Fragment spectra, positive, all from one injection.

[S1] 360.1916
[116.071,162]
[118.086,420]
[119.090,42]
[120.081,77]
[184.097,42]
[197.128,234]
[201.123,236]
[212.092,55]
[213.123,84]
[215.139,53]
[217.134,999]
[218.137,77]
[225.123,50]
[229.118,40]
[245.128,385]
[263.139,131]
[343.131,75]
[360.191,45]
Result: [M+H]+ of C19H25N3O4; a weak lead is Pro-Phe-Pro, O=C(NC(Cc1ccccc1)C(=O)N1CCCC1C(=O)O)C1CCCN1 or something close to it. Likely class: Polypeptides. (p = 0.51). Observed at 2.7 min.
Chance of each structure for C19H25N3O4 [M+H]+: Pro-Phe-Pro, O=C(NC(Cc1ccccc1)C(=O)N1CCCC1C(=O)O)C1CCCN1 (0.28); Phe-Pro-Pro, NC(Cc1ccccc1)C(=O)N1CCCC1C(=O)N1CCCC1C(=O)O (0.22); not listed (0.50)
Peaks: m/z 116.071 C5H10NO2+; m/z 118.086 C5H12NO2+; m/z 184.097 C9H14NO3+ (loss of C10H12N2O); m/z 197.128 C10H17N2O2+ (loss of C9H9NO2); m/z 201.123 C9H17N2O3+ (loss of C10H9NO); m/z 212.092 C10H14NO4+ (loss of C9H12N2); m/z 213.123 C10H17N2O3+ (loss of C9H9NO); m/z 215.139 C10H19N2O3+ (loss of C9H7NO); m/z 217.134 C13H17N2O+ (loss of C6H9NO3); m/z 225.123 C11H17N2O3+ (loss of C8H9NO); m/z 229.118 C10H17N2O4+ (loss of C9H9N); m/z 245.128 C14H17N2O2+ (loss of C5H9NO2); m/z 263.139 C14H19N2O3+ (loss of C5H7NO); m/z 360.191 C19H26N3O4+ precursor

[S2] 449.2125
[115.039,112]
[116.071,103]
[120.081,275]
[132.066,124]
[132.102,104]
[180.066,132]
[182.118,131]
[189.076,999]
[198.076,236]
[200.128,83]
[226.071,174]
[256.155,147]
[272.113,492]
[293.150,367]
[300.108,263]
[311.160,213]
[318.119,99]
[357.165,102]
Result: Ion formula probably C19H33N2O10+. This scan alone may not settle the call. (p = 0.63). Observed at 2.7 min.
Peaks: m/z 115.039 C5H7O3+; m/z 116.071 C5H10NO2+; m/z 132.066 C5H10NO3+; m/z 132.102 C6H14NO2+; m/z 180.066 C9H10NO3+; m/z 182.118 C10H16NO2+; m/z 189.076 C8H13O5+; m/z 198.076 C9H12NO4+; m/z 200.128 C10H18NO3+; m/z 226.071 C10H12NO5+; m/z 256.155 C13H22NO4+ (loss of C6H11NO6); m/z 272.113 C12H18NO6+ (loss of C7H15NO4); m/z 300.108 C13H18NO7+ (loss of C6H15NO3); m/z 311.160 C15H23N2O5+ (loss of C4H10O5); m/z 318.119 C13H20NO8+ (loss of C6H13NO2); m/z 357.165 C16H25N2O7+ (loss of C3H8O3)

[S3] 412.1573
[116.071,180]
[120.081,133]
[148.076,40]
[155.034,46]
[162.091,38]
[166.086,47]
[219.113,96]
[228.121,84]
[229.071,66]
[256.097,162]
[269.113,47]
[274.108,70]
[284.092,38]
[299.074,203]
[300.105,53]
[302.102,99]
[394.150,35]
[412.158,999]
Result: Likely formula C17H27NO9 ([M+Na]+, ion C17H27NNaO9+). This ion alone may not settle the call. (p = 0.88). Observed at 2.7 min.
Peaks: m/z 116.071 C5H10NO2+; m/z 148.076 C9H10NO+; m/z 155.034 C7H7O4+; m/z 162.091 C10H12NO+; m/z 166.086 C9H12NO2+; m/z 228.121 C9H19NNaO4+ (loss of C8H8O5); m/z 229.071 C10H13O6+ (loss of C7H14NNaO3); m/z 256.097 C15H14NO3+ (loss of C2H13NaO6); m/z 274.108 C15H16NO4+ (loss of C2H11NaO5); m/z 284.092 C16H14NO4+ (loss of CH13NaO5); m/z 299.074 C11H16NaO8+ (loss of C6H11NO); m/z 300.105 C11H19NNaO7+ (loss of C6H8O2); m/z 302.102 C16H16NO5+ (loss of CH11NaO4); m/z 412.158 C17H27NNaO9+ precursor

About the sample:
Species: Actinobacteria bacterium OK074
Acquired on: Q Exactive
Study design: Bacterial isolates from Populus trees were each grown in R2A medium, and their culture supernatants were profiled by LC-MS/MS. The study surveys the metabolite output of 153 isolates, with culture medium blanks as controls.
Run details: strain: Actinobacteria bacterium OK074; medium: R2A; material: culture supernatant; extract: methanol-water (1:1); method: C18 reverse phase, positive mode, Q Exactive
Title: Populus trees 153 microbial isolates
